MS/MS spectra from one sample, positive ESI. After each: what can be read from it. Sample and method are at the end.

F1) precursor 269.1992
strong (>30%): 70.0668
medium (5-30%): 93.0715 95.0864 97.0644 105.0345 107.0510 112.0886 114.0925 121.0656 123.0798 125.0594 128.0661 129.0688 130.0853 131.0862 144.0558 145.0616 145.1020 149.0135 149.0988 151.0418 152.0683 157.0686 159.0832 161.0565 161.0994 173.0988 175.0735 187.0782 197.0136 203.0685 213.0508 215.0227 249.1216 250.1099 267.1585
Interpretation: Tentative composition C13H25N4O2+. A better scan would help confirm this. Retention time: 2.9 min.
Fragment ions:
145.1020 C11H13+
144.0558 C8H6N3+
131.0862 C10H11+
129.0688 C10H9+
125.0594 C7H9O2+
123.0798 C8H11O+
121.0656 C8H9O+
107.0510 C7H7O+
105.0345 C7H5O+
97.0644 C6H9O+
95.0864 C7H11+
93.0715 C7H9+
70.0668 C4H8N+

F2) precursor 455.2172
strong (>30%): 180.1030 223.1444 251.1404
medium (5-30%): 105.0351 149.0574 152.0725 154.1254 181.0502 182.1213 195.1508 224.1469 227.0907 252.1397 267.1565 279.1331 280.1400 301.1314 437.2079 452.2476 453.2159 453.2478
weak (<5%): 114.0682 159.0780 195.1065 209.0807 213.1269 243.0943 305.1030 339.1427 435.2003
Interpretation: Tentative composition C20H36N2NaO6S+. Another ion of the same compound would help confirm this. Retention time: 3.4 min.
Fragment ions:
437.2079 C20H34N2NaO5S+ (H2O lost)
252.1397 C12H23NNaOS+
195.1508 C11H19N2O+
181.0502 C9H9O4+
180.1030 C10H14NO2+
105.0351 C7H5O+

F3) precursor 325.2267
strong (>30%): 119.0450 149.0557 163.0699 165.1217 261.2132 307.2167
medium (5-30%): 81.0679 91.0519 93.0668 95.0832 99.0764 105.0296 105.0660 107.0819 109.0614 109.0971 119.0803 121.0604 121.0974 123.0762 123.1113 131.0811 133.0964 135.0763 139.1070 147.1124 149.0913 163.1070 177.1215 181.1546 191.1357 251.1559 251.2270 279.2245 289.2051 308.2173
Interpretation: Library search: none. No formula scored well. Losses from the precursor: H2O to 307.2167, 2 H2O to 289.2051, CH2O2 + H2O to 261.2132. Small ions: 119.0803 C4H11N2O2+. Retention time: 6.4 min.

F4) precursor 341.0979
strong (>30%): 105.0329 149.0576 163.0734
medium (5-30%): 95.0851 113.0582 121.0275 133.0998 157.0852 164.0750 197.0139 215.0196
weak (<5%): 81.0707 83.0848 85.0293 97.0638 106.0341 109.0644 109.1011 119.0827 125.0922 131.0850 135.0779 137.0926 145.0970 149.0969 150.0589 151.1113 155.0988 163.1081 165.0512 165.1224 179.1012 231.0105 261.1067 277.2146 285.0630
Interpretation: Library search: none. Tentative formulas, best first: C14H17N2O8+ 0.60. Top candidate: [M+H]+ of C14H16N2O8. Assuming C14H17N2O8+: peaks explained: 215.0196 C8H7O7+, 163.0734 C5H11N2O4+, 157.0852 C8H13O3+, 151.1113 C10H15O+, 149.0576 C4H9N2O4+, 145.0970 C6H13N2O2+, 133.0998 C10H13+, 121.0275 C7H5O2+, 113.0582 C6H9O2+, 105.0329 C7H5O+, 95.0851 C7H11+. Retention time: 5.2 min.

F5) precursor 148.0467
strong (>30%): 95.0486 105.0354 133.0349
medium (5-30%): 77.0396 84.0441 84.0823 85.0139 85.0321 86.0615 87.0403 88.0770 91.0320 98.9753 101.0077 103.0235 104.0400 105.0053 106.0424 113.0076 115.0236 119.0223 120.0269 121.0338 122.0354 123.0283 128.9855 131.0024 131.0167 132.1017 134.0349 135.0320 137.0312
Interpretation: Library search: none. No formula scored well. Retention time: 0.3 min.

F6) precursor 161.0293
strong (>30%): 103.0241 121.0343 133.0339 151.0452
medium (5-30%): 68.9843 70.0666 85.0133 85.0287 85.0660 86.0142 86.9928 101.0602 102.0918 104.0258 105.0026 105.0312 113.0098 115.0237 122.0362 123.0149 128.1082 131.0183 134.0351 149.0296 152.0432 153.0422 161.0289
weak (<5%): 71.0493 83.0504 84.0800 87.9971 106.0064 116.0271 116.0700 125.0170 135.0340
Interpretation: Reads as magnesium adduct ion (MgC4H9O5+). Retention time: 0.3 min.

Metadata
Organism: Homo sapiens
Instrument: maXis
Preparation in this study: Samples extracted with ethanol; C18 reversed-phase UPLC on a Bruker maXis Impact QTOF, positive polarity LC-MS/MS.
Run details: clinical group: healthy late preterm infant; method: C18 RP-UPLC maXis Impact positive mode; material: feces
